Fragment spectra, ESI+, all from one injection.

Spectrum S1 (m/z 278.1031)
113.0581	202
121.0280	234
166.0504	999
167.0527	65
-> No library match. Formula candidates: C14H16NO5+, score 0.69. If right, neutral C14H15NO5, [M+H]+. If C14H16NO5+: assigned ions: 166.0504 C8H8NO3+, 121.0280 C7H5O2+. RT = 4.7 min

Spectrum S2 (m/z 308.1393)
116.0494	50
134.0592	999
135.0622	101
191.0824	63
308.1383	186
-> Ion C18H18N3O2+, likely [M+H]+ of C18H17N3O2; structure open. RT = 4.7 min.
Annotated peaks: m/z 116.0494 C8H6N+ | m/z 134.0592 C8H8NO+ | m/z 191.0824 C10H11N2O2+ | m/z 308.1383 precursor
Ranked candidates for C18H17N3O2 [M+H]+: CNc1ccccc1C(=O)NCC(=O)c1c[nH]c2ccccc12 (in silico), p=0.14 | Anitrazafen, COc1ccc(-c2nnc(C)nc2-c2ccc(OC)cc2)cc1, p=0.06 | other, p=0.80

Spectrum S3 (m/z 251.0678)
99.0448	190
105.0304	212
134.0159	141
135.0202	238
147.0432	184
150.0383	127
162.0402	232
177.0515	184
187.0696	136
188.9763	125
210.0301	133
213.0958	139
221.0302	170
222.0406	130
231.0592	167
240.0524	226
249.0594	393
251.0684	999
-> The ion is C14H12NaO3+. This ion alone may not settle the call. RT = 4.7 min

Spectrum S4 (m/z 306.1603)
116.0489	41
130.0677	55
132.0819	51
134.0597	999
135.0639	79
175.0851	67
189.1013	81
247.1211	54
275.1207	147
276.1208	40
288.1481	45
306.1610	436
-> Ion C19H20N3O+, likely [M+H]+ of C19H19N3O; structure open. A better scan would help confirm this. RT = 4.8 min.
Annotated peaks: m/z 116.0489 C8H6N+ | m/z 134.0597 C8H8NO+ | m/z 189.1013 C11H13N2O+ | m/z 288.1481 C19H18N3+ | m/z 306.1610 precursor
Ranked candidates for C19H19N3O [M+H]+: Goshuyuamide I, CNc1ccccc1C(=O)N1CCc2c([nH]c3ccccc23)C1, p=0.24 | other, p=0.76

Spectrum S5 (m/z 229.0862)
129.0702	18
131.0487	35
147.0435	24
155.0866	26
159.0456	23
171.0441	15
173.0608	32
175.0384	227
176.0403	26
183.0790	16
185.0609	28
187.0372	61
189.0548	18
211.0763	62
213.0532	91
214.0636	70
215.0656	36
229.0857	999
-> The ion is C14H13O3+. A better scan would help confirm this. RT = 4.8 min

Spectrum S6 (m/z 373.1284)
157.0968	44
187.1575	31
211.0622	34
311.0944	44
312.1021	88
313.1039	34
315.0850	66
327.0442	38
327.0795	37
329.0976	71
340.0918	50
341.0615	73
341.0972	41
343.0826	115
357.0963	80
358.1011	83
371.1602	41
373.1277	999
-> Ion C20H21O7+, likely [M+H]+ of C20H20O7; structure open. RT = 4.9 min

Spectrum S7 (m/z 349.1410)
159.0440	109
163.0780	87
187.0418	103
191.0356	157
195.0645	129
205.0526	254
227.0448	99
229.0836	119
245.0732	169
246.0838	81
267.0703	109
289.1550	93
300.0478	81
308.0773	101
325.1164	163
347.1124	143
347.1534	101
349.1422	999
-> The ion is C20H22NaO4+. This ion alone may not settle the call. RT = 4.9 min

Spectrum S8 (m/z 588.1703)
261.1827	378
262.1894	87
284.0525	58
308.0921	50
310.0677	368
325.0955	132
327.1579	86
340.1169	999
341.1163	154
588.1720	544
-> Ion C28H30NO13+, likely [M+H]+ of C28H29NO13; structure open. RT = 4.9 min.
Annotated peaks: m/z 308.0921 C18H14NO4+ | m/z 310.0677 C14H14O8+• | m/z 325.0955 C18H15NO5+• | m/z 327.1579 C20H23O4+ | m/z 340.1169 C19H18NO5+ | m/z 341.1163 C23H17O3+ | m/z 588.1720 precursor

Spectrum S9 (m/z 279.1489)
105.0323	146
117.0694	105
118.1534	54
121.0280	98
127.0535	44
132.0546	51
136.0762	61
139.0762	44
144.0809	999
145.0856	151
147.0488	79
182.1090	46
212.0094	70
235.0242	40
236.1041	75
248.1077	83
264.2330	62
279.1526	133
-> Ion C18H19N2O+, likely [M+H]+ of C18H18N2O; structure open. Likely class: Indoles and derivatives. RT = 4.9 min.
Annotated peaks: m/z 117.0694 C9H9+ | m/z 127.0535 C10H7+ | m/z 136.0762 C8H10NO+ | m/z 144.0809 C10H10N+ | m/z 248.1077 C17H14NO+
Ranked candidates for C18H18N2O [M+H]+: N-[2-(1H-indol-3-yl)ethyl]-2-phenylacetamide, O=C(Cc1ccccc1)NCCc1c[nH]c2ccccc12, p=0.19 | other, p=0.81

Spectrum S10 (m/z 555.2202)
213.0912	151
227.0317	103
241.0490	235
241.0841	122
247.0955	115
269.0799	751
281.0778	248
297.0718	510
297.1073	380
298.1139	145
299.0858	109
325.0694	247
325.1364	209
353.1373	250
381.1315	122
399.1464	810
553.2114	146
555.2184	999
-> Best ion formula, uncertain: C28H36NaO10+. A better scan would help confirm this. RT = 5.0 min.
Annotated peaks: m/z 213.0912 C14H13O2+ | m/z 227.0317 C11H8NaO4+ | m/z 241.0490 C14H9O4+ | m/z 241.0841 C13H14NaO3+ | m/z 247.0955 C14H15O4+ | m/z 269.0799 C16H13O4+ | m/z 281.0778 C15H14NaO4+ | m/z 297.0718 C15H14NaO5+

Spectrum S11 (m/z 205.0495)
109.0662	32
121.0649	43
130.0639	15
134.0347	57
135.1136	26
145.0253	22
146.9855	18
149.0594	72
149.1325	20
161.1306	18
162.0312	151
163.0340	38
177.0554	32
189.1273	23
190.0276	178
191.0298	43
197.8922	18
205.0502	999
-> The ion is C11H9O4+. A better scan would help confirm this. RT = 5.1 min

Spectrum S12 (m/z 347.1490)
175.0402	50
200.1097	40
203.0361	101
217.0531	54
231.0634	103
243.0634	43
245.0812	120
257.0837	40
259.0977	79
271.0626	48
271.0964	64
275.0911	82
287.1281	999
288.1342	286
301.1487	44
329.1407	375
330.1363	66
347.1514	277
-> Best ion formula, uncertain: C19H23O6+. This ion alone may not settle the call. RT = 5.1 min.
Annotated peaks: m/z 245.0812 C14H13O4+ | m/z 259.0977 C15H15O4+ | m/z 271.0964 C16H15O4+ | m/z 275.0911 C15H15O5+ | m/z 287.1281 C17H19O4+ | m/z 347.1514 precursor

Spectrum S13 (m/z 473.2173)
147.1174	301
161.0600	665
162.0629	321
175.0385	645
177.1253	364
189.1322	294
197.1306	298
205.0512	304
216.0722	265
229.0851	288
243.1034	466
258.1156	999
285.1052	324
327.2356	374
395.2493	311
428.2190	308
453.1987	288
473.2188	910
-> Best ion formula, uncertain: C26H33O8+. A better scan would help confirm this. Some main peaks are unassigned, so the spectrum may be mixed. RT = 5.2 min

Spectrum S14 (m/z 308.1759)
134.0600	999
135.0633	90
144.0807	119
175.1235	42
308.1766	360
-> [M+H]+ of C19H21N3O, probably Evodiamide, CNc1ccccc1C(=O)N(C)CCc1c[nH]c2ccccc12. RT = 5.2 min.
Annotated peaks: m/z 134.0600 C8H8NO+ from *C(=O)c1ccccc1NC | m/z 144.0807 C10H10N+ from *CCc1c[nH]c2ccccc12 | m/z 175.1235 C11H15N2+ from *N(C)CCc1c[nH]c2ccccc12 | m/z 308.1766 precursor
Ranked candidates for C19H21N3O [M+H]+: Evodiamide, CNc1ccccc1C(=O)N(C)CCc1c[nH]c2ccccc12, p=0.74 | other, p=0.26

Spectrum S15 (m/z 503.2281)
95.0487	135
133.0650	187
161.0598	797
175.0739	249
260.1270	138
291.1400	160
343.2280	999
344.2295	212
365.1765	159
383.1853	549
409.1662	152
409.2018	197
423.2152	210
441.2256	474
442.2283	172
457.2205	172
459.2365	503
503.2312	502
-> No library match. No formula scored well. Precursor loses CO2 to 459.2365. RT = 5.2 min

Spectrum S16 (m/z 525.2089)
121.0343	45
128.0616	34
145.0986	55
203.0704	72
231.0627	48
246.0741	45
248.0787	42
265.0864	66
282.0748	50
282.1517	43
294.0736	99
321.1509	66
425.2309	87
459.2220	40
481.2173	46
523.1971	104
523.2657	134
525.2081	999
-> Best ion formula, uncertain: C27H34NaO9+. RT = 5.2 min

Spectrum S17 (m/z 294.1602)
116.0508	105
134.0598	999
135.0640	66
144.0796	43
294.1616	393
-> Ion C18H20N3O+, likely [M+H]+ of C18H19N3O; structure open. A better scan would help confirm this. RT = 5.2 min.
Annotated peaks: m/z 134.0598 C8H8NO+ | m/z 294.1616 precursor
Ranked candidates for C18H19N3O [M+H]+: N-[2-(1H-indol-3-yl)ethyl]-2-(methylamino)benzamide, CNc1ccccc1C(=O)NCCc1c[nH]c2ccccc12, p=0.12 | 3-[(2-propylbenzimidazol-1-yl)methyl]benzamide, CCCc1nc2ccccc2n1Cc1cccc(C(N)=O)c1, p=0.04 | other, p=0.84

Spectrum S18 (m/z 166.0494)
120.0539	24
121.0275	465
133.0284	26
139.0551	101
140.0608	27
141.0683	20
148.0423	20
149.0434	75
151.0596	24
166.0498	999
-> Best ion formula, uncertain: C8H8NO3+. A better scan would help confirm this. RT = 5.4 min.
Annotated peaks: m/z 121.0275 C7H5O2+ | m/z 166.0498 precursor

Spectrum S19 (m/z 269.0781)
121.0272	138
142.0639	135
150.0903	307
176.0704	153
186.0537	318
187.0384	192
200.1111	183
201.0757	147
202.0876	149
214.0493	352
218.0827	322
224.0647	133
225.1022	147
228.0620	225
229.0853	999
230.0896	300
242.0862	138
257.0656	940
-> Best ion formula, uncertain: C14H14NaO4+. Some main peaks are unassigned, so the spectrum may be mixed. RT = 5.4 min

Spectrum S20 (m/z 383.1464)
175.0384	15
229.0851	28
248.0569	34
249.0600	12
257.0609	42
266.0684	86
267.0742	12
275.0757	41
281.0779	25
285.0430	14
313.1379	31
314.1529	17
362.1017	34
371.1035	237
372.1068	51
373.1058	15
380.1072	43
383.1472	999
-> Best ion formula, uncertain: C20H24NaO6+. A better scan would help confirm this. RT = 5.5 min

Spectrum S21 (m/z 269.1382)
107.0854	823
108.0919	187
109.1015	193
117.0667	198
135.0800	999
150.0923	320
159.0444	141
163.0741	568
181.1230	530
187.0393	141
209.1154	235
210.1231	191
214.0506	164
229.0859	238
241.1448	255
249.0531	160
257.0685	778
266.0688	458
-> The ion is C14H21O5+. RT = 5.6 min

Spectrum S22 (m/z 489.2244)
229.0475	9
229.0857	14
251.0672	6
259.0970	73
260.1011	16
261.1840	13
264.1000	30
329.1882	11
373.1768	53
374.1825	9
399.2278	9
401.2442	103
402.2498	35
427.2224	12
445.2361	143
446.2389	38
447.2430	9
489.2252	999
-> Ion C28H34NaO6+, likely [M+Na]+ of C28H34O6; structure open. RT = 5.6 min.
Annotated peaks: m/z 229.0475 C11H10NaO4+ | m/z 229.0857 C14H13O3+ | m/z 251.0672 C14H12NaO3+ | m/z 259.0970 C15H15O4+ | m/z 261.1840 C17H25O2+ | m/z 264.1000 C14H16O5+• | m/z 373.1768 C23H26NaO3+ | m/z 399.2278 C26H32NaO2+ | m/z 401.2442 C26H34NaO2+ | m/z 427.2224 C27H32NaO3+ | m/z 445.2361 C27H34NaO4+ | m/z 489.2252 precursor

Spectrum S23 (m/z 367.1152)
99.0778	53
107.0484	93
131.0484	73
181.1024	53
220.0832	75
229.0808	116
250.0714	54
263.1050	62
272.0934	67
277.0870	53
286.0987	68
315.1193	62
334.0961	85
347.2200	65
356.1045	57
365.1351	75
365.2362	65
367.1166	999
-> Best ion formula, uncertain: C19H20NaO6+. A better scan would help confirm this. RT = 5.7 min

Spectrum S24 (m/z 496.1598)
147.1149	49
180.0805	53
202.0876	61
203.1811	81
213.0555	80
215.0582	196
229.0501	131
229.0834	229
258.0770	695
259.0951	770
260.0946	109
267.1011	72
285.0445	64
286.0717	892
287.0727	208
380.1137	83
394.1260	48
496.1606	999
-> Ion C26H26NO9+, likely [M+H]+ of C26H25NO9; structure open. A better scan would help confirm this. RT = 5.7 min.
Annotated peaks: m/z 180.0805 C13H10N+ | m/z 213.0555 C13H9O3+ | m/z 215.0582 C12H9NO3+• | m/z 229.0501 C13H9O4+ | m/z 258.0770 C14H12NO4+ | m/z 267.1011 C17H15O3+ | m/z 286.0717 C15H12NO5+ | m/z 380.1137 C21H18NO6+ | m/z 496.1606 precursor
Ranked candidates for C26H25NO9 [M+H]+: COc1cc(O)c2c(=O)c3ccc4c(c3n(C)c2c1)OC(CO)C(c1cc(OC)c(O)c(OC)c1)O4 (in silico), p=0.10 | other, p=0.90

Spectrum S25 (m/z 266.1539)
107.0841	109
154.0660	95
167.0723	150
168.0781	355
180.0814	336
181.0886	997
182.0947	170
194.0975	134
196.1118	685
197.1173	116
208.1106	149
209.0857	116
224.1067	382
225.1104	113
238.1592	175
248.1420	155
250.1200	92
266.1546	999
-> Ion C18H20NO+, likely [M+H]+ of C18H19NO; structure open. A better scan would help confirm this. RT = 5.7 min.
Annotated peaks: m/z 154.0660 C11H8N+ | m/z 167.0723 C12H9N+• | m/z 180.0814 C13H10N+ | m/z 181.0886 C13H11N+• | m/z 196.1118 C14H14N+ | m/z 224.1067 C15H14NO+ | m/z 238.1592 C17H20N+ | m/z 266.1546 precursor

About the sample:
Source: Citrus sinensis
MS platform: maXis 4G
Preparation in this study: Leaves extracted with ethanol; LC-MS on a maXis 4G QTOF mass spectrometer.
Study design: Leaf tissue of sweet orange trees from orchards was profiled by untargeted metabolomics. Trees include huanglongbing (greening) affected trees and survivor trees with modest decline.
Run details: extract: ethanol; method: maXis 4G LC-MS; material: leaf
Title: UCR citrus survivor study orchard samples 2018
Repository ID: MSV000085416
